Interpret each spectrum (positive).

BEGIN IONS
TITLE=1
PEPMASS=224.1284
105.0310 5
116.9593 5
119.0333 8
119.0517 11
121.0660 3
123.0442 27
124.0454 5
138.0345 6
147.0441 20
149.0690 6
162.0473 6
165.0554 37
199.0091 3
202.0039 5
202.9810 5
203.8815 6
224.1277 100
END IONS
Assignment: Best ion formula, uncertain: C12H18NO3+. A better scan would help confirm this. RT 0.5 min.

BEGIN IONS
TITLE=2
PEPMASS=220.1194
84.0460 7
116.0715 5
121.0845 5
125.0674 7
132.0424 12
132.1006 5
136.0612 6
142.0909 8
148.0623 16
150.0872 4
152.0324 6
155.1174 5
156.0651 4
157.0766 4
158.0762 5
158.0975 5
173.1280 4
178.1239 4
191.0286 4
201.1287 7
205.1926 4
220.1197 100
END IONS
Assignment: Composition C10H14N5O+; not identified further. A better scan would help confirm this. RT 0.5 min.

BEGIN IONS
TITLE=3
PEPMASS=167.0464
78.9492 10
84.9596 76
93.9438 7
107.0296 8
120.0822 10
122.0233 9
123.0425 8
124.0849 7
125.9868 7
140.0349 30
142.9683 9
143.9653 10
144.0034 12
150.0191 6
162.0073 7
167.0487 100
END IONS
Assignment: Reads as calcium adduct ion (CaC4H12N2ONa+). RT 1.3 min.

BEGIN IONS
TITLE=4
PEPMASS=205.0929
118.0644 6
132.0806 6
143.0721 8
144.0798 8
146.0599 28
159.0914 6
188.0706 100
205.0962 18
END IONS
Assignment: Fragments with one fitting formula: 144.0798 C10H10N+, 132.0806 C9H10N+. No confident formula. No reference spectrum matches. RT 1.8 min.

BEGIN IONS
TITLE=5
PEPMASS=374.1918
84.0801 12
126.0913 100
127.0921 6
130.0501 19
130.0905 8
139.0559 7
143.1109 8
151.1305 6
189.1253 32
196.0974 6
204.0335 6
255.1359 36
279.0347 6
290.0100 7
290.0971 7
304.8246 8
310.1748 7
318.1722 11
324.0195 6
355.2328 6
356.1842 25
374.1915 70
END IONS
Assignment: Fragments with one fitting formula: 130.0501 C5H8NO3+, 126.0913 C7H12NO+, 84.0801 C5H10N+. No confident formula. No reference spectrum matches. RT 2.1 min.

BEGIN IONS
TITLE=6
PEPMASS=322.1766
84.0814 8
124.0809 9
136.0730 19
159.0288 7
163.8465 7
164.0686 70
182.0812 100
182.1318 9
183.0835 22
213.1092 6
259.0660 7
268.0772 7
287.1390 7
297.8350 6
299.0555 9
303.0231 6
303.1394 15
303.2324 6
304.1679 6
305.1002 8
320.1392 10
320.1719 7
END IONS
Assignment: Ion C16H24N3O4+, likely [M+H]+ of C16H23N3O4; structure open. RT 2.1 min.
Assigned peaks: 84.0814 C5H10N+; 182.0812 C9H12NO3+; 287.1390 C16H19N2O3+ loss of H2O + NH3

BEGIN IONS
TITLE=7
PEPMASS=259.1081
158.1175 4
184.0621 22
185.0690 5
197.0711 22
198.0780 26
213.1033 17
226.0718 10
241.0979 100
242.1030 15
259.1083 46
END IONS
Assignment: Ion C14H15N2O3+, likely [M+H]+ of C14H14N2O3; structure open. RT 3.1 min.
Structure candidates for C14H14N2O3 [M+H]+, most likely first: 13% 1-(4-methoxy-9H-pyrido[3,4-b]indol-1-yl)ethane-1,2-diol, COc1cnc(C(O)CO)c2[nH]c3ccccc3c12; 87% not listed
Assigned peaks: 184.0621 C11H8N2O+•; 197.0711 C12H9N2O+ loss of C2H6O2; 198.0780 C12H10N2O+•; 241.0979 C14H13N2O2+ loss of H2O; 259.1083 precursor

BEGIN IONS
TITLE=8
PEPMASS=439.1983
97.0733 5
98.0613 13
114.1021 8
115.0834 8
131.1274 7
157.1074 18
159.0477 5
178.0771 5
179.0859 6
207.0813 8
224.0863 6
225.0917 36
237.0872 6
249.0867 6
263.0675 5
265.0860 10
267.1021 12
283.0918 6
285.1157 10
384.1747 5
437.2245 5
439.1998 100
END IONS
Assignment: Best ion formula, uncertain: C23H27N4O5+. RT 3.2 min.
Structure candidates for C23H26N4O5 [M+H]+, most likely first: 9% NC(N)=NCCCCNC(=O)C1c2cc(C=CC(=O)O)ccc2OC1c1ccc(O)cc1; 6% NC(N)=NCCCCNC(=O)C=Cc1ccc2c(c1)C(C(=O)O)C(c1ccc(O)cc1)O2; 3% NC(N)=NCCCCNC(=CC=O)c1ccc2c(c1)C(C(=O)O)C(c1ccc(O)cc1)O2; 82% not listed
Assigned peaks: 114.1021 C5H12N3+; 157.1074 C6H13N4O+; 178.0771 C14H10+•; 179.0859 C14H11+; 207.0813 C15H11O+; 225.0917 C15H13O2+; 237.0872 C11H13N2O4+; 249.0867 C12H13N2O4+; 263.0675 C15H9N3O2+•; 265.0860 C17H13O3+; 267.1021 C17H15O3+; 285.1157 C20H15NO+•; 439.1998 precursor

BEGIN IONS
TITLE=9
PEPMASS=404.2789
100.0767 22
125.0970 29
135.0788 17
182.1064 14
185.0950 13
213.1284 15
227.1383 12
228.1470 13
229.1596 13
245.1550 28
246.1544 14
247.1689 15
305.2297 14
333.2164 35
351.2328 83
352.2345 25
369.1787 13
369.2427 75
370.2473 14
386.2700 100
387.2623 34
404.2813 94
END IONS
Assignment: Composition C24H38NO4+; not identified further. RT 3.7 min.

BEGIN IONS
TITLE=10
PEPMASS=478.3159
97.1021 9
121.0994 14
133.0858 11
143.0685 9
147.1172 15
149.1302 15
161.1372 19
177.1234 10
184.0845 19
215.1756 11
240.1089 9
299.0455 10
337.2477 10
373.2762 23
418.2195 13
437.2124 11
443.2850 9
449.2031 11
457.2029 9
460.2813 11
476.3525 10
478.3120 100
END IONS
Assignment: Best ion formula, uncertain: C27H44NO6+. A better scan would help confirm this. RT 4.2 min.

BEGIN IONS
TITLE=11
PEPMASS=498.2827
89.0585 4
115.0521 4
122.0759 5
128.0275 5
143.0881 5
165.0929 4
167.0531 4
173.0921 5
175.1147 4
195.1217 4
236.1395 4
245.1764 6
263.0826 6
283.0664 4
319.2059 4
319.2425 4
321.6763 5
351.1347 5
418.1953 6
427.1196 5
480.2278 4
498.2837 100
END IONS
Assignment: Best ion formula, uncertain: C27H41NNaO6+. A better scan would help confirm this. RT 4.4 min.

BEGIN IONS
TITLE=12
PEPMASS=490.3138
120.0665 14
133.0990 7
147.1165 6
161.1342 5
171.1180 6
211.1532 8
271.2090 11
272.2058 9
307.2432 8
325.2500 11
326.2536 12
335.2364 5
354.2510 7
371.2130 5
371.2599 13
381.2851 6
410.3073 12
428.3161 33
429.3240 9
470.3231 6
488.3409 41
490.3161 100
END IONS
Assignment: Best ion formula, uncertain: C28H44NO6+. A better scan would help confirm this. RT 4.5 min.

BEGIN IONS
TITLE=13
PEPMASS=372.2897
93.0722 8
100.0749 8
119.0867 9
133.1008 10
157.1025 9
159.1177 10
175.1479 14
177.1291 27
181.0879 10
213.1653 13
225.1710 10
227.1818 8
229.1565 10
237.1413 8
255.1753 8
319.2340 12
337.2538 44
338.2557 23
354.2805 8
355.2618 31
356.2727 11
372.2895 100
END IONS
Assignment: Composition C24H38NO2+; not identified further. RT 4.6 min.

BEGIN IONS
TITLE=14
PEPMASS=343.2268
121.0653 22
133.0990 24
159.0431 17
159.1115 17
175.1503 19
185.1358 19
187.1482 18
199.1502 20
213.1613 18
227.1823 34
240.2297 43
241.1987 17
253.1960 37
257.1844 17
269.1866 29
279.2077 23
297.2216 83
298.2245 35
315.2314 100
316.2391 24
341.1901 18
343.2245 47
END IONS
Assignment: Composition C22H31O3+; not identified further. Some main peaks are unassigned, so the spectrum may be mixed. RT 4.7 min.

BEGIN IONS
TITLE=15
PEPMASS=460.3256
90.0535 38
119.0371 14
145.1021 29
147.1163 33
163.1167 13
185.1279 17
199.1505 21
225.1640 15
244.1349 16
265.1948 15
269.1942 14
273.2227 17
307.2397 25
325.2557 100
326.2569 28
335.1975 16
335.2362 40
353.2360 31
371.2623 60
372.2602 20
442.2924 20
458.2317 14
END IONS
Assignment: Fragments with one fitting formula: 147.1163 C11H15+. No confident formula. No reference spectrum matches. RT 4.8 min.

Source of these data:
Organism: Homo sapiens
MS platform: maXis impact HD
This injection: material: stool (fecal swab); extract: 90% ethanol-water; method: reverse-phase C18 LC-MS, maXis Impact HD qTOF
Title: American Gut Phase 1 - Metabolomics
